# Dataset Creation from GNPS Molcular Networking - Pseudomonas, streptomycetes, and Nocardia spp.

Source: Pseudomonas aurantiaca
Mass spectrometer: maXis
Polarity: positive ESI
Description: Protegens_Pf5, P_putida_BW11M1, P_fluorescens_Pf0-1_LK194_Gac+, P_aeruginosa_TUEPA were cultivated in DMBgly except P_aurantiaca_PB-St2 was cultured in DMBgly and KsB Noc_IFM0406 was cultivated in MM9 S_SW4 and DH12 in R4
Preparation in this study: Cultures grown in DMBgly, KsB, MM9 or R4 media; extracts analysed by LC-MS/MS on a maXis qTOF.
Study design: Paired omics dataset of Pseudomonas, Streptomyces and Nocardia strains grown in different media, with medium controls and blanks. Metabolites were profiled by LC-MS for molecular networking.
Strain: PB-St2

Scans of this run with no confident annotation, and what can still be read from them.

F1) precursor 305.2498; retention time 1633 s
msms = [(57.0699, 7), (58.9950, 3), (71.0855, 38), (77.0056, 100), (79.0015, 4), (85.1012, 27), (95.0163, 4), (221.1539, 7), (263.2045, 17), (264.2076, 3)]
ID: Ion C17H37O2S+, likely [M+H]+ of C17H36O2S; structure open.
Candidates for C17H36O2S [M+H]+, with the chance of each: CCCCCCCCCCCCS(=O)CCOC(C)C (in silico): 16%; something else: 84%
Peak assignments: 263.2045 = C14H31O2S+ loss of C3H6; 85.1012 = C6H13+; 77.0056 = C2H5OS+; 71.0855 = C5H11+; 57.0699 = C4H9+

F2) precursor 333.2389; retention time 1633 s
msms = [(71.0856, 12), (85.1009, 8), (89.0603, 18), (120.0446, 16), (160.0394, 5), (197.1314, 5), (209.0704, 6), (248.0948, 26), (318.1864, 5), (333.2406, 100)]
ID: Fragments with one fitting formula: 89.0603 C4H9O2+, 85.1009 C6H13+, 71.0856 C5H11+.

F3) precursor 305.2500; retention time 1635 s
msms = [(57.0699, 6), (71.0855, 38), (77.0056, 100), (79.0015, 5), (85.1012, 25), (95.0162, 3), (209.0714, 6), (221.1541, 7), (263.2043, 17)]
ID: Ion C17H37O2S+, likely [M+H]+ of C17H36O2S; structure open.
Candidates for C17H36O2S [M+H]+, with the chance of each: CCCCCCCCCCCCS(=O)CCOC(C)C (in silico): 16%; something else: 84%
Peak assignments: 263.2043 = C14H31O2S+ loss of C3H6; 85.1012 = C6H13+; 77.0056 = C2H5OS+; 71.0855 = C5H11+; 57.0699 = C4H9+

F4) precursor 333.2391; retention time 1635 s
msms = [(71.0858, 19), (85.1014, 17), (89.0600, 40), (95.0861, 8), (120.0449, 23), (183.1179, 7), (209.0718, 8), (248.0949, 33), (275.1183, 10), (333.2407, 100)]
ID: Fragments with one fitting formula: 95.0861 C7H11+, 89.0600 C4H9O2+, 85.1014 C6H13+, 71.0858 C5H11+.

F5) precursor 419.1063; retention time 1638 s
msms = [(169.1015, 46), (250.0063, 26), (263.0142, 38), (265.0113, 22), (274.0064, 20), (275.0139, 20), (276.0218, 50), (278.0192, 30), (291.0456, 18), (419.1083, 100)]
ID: Reads as metal adduct ion.

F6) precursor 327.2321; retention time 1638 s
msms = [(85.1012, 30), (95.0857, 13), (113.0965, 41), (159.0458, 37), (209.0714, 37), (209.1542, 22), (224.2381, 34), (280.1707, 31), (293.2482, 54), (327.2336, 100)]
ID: Best ion formula, uncertain: C17H36NaO2S+. This scan alone may not settle the call.

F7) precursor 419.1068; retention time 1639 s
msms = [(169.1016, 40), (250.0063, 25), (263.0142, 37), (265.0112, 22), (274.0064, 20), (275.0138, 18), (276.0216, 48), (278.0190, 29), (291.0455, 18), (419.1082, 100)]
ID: Reads as metal adduct ion.

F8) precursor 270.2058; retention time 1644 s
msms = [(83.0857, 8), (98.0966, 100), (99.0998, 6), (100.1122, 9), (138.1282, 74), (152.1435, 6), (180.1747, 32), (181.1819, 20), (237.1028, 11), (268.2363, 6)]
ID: Ion C15H28NO3+, likely [M+H]+ of C15H27NO3; structure open.
Peak assignments: 180.1747 = C12H22N+ loss of C3H6O3; 152.1435 = C10H18N+; 138.1282 = C9H16N+; 100.1122 = C6H14N+; 98.0966 = C6H12N+; 83.0857 = C6H11+

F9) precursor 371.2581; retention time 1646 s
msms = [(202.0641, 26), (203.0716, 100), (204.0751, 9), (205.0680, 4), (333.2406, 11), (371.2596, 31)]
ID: Tentative formulas, best first: C24H35O3+, score 0.58.

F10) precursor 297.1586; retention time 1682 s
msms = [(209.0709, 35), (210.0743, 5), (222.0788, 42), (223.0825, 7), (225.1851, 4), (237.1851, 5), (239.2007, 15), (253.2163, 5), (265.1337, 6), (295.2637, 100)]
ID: Ion C18H21N2O2+, likely [M+H]+ of C18H20N2O2; structure open.

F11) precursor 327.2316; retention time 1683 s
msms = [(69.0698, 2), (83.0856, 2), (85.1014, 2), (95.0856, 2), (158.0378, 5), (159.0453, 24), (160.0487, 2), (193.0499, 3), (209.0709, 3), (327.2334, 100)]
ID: Best ion formula, uncertain: C17H36NaO2S+. Another ion of the same compound would help confirm this.
Peak assignments: 327.2334 = C17H36NaO2S+ precursor; 95.0856 = C7H11+; 85.1014 = C6H13+; 83.0856 = C6H11+; 69.0698 = C5H9+

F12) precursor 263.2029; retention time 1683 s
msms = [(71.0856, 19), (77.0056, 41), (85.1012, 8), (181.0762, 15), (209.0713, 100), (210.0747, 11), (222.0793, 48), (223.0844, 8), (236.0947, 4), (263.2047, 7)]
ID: Fragments with one fitting formula: 85.1012 C6H13+, 71.0856 C5H11+.

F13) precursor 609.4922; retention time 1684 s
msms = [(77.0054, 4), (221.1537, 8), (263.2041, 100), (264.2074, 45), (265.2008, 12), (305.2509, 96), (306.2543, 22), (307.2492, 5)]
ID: Best ion formula, uncertain: C34H73O4S2+. Another ion of the same compound would help confirm this.
Peak assignments: 305.2509 = C17H37O2S+; 263.2041 = C14H31O2S+

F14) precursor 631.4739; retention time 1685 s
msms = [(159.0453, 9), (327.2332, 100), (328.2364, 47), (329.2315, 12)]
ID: Best ion formula, uncertain: C34H72NaO4S2+. Another ion of the same compound would help confirm this.

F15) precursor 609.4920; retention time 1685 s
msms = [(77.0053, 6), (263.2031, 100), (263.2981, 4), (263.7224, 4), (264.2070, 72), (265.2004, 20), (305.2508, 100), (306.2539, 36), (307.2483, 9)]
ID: Best ion formula, uncertain: C34H73O4S2+. Another ion of the same compound would help confirm this.
Peak assignments: 305.2508 = C17H37O2S+; 265.2004 = C17H29S+; 263.2031 = C14H31O2S+; 77.0053 = C2H5OS+

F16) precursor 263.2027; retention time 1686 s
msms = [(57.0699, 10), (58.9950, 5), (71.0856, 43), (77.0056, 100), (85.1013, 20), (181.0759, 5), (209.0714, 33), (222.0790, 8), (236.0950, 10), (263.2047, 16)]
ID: Fragments with one fitting formula: 85.1013 C6H13+, 71.0856 C5H11+, 57.0699 C4H9+.

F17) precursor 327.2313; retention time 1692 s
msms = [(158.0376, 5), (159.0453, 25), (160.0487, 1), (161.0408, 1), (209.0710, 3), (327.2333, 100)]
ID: Best ion formula, uncertain: C17H36NaO2S+. Another ion of the same compound would help confirm this.

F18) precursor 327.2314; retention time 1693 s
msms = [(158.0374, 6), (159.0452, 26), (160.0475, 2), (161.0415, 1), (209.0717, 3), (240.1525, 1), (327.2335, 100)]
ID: Best ion formula, uncertain: C17H36NaO2S+. Another ion of the same compound would help confirm this.

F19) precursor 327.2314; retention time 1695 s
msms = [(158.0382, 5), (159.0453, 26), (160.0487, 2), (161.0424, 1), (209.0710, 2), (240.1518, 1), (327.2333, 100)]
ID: Best ion formula, uncertain: C17H36NaO2S+. Another ion of the same compound would help confirm this.

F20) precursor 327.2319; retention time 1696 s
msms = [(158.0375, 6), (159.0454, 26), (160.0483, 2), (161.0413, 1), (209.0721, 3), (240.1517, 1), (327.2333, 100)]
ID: Tentative formulas, best first: C22H31O2+, score 0.74. Top candidate: [M+H]+ of C22H30O2.

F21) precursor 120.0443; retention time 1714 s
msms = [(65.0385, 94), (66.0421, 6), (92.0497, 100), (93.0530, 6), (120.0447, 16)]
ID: [M+H-H2O]+ of C7H7NO2; probably 2-Aminobenzoic acid, Nc1ccccc1C(=O)O or a near isomer.
Candidates for C7H7NO2 [M+H-H2O]+, with the chance of each: 2-Aminobenzoic acid, Nc1ccccc1C(=O)O: 47%; something else: 53%
Peak assignments: 120.0447 = C7H6NO+ precursor; 92.0497 = C6H6N+ loss of CO; 65.0385 = C5H5+ loss of C2HNO

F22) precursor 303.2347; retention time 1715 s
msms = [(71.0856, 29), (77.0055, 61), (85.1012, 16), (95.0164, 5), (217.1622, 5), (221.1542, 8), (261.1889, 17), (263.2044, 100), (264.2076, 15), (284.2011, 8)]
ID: Mass differences fit C3H6 to 261.1889. Fragments with one fitting formula: 85.1012 C6H13+, 71.0856 C5H11+. Tentative formulas, best first: C17H35O2S+, score 0.49.

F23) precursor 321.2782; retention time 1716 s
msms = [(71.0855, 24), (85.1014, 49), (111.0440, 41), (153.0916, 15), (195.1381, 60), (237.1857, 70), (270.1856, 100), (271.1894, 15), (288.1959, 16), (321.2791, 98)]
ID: Ion C21H37O2+, likely [M+H]+ of C21H36O2; structure open.
Candidates for C21H36O2 [M+H]+, with the chance of each: Zobelliphol, CC(C)CCCCCCc1c(O)cc(CCCC(C)C)cc1O: 14%; something else: 86%
Peak assignments: 321.2791 = C21H37O2+ precursor; 237.1857 = C15H25O2+ loss of C6H12; 195.1381 = C12H19O2+; 153.0916 = C9H13O2+; 111.0440 = C6H7O2+; 85.1014 = C6H13+; 71.0855 = C5H11+

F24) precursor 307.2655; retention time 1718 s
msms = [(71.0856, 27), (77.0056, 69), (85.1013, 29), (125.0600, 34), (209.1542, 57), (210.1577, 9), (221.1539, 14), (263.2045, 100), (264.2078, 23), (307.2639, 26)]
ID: Fragments with one fitting formula: 85.1013 C6H13+, 71.0856 C5H11+.

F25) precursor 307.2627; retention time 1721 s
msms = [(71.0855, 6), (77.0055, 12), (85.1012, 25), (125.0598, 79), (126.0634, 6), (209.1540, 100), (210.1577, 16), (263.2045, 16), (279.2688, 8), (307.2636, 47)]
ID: Ion C20H35O2+, likely [M+H]+ of C20H34O2; structure open.
Peak assignments: 307.2636 = C20H35O2+ precursor; 279.2688 = C19H35O+ loss of CO; 209.1540 = C13H21O2+ loss of C7H14; 125.0598 = C7H9O2+; 85.1012 = C6H13+; 71.0855 = C5H11+

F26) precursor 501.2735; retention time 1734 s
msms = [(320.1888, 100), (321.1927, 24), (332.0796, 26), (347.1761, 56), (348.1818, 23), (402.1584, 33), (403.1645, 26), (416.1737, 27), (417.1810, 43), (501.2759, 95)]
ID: Ion C31H37N2O4+, likely [M+H]+ of C31H36N2O4; structure open.
Peak assignments: 501.2759 = C31H37N2O4+ precursor; 417.1810 = C25H25N2O4+ loss of C6H12; 416.1737 = C25H24N2O4+•; 403.1645 = C24H23N2O4+ loss of C7H14; 402.1584 = C24H22N2O4+•; 347.1761 = C22H23N2O2+; 332.0796 = C19H12N2O4+•; 320.1888 = C21H24N2O+•

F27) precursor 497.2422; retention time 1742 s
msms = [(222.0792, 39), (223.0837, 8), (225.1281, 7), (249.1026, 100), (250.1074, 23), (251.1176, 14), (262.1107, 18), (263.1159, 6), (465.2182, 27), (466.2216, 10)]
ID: Mass differences fit CH4O to 465.2182. Tentative formulas, best first: C31H33N2O4+, score 0.15.

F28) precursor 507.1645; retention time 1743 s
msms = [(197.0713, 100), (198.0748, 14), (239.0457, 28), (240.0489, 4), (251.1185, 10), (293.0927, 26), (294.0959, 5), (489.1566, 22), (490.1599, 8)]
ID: Best ion formula, uncertain: C29H23N4O5+.
Peak assignments: 489.1566 = C29H21N4O4+ loss of H2O; 293.0927 = C17H13N2O3+; 251.1185 = C16H15N2O+; 239.0457 = C13H7N2O3+; 197.0713 = C12H9N2O+

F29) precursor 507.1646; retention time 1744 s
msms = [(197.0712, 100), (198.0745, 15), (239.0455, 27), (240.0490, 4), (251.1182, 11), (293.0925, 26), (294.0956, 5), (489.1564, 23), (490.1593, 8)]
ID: Best ion formula, uncertain: C29H23N4O5+.
Peak assignments: 489.1564 = C29H21N4O4+ loss of H2O; 293.0925 = C17H13N2O3+; 251.1182 = C16H15N2O+; 239.0455 = C13H7N2O3+; 197.0712 = C12H9N2O+

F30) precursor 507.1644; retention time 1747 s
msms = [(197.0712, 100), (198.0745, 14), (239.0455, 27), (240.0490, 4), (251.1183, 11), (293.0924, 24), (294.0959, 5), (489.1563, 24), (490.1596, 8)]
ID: Best ion formula, uncertain: C29H23N4O5+.
Peak assignments: 489.1563 = C29H21N4O4+ loss of H2O; 293.0924 = C17H13N2O3+; 251.1183 = C16H15N2O+; 239.0455 = C13H7N2O3+; 197.0712 = C12H9N2O+

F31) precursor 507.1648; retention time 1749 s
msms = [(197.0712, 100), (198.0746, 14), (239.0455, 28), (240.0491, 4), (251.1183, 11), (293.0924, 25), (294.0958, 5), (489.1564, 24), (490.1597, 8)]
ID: Best ion formula, uncertain: C29H23N4O5+.
Peak assignments: 489.1564 = C29H21N4O4+ loss of H2O; 293.0924 = C17H13N2O3+; 251.1183 = C16H15N2O+; 239.0455 = C13H7N2O3+; 197.0712 = C12H9N2O+

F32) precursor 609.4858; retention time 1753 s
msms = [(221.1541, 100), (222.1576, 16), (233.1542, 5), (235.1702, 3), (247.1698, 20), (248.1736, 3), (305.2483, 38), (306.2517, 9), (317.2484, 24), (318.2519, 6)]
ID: Tentative formulas, best first: C32H69N2O6S+, score 0.16.

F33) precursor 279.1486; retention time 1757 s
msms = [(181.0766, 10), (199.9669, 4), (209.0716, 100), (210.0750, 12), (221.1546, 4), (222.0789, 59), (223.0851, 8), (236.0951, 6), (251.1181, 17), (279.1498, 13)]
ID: Ion C18H19N2O+, likely [M+H]+ of C18H18N2O; structure open.
Peak assignments: 279.1498 = C18H19N2O+ precursor; 251.1181 = C16H15N2O+ loss of C2H4; 222.0789 = C14H10N2O+•; 209.0716 = C13H9N2O+ loss of C5H10; 181.0766 = C12H9N2+ loss of C6H10O

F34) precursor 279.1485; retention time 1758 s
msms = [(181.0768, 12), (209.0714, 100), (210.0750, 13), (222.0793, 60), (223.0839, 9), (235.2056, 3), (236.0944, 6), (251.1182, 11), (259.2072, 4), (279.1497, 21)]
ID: Ion C18H19N2O+, likely [M+H]+ of C18H18N2O; structure open.
Peak assignments: 279.1497 = C18H19N2O+ precursor; 251.1182 = C16H15N2O+ loss of C2H4; 222.0793 = C14H10N2O+•; 209.0714 = C13H9N2O+ loss of C5H10; 181.0768 = C12H9N2+ loss of C6H10O
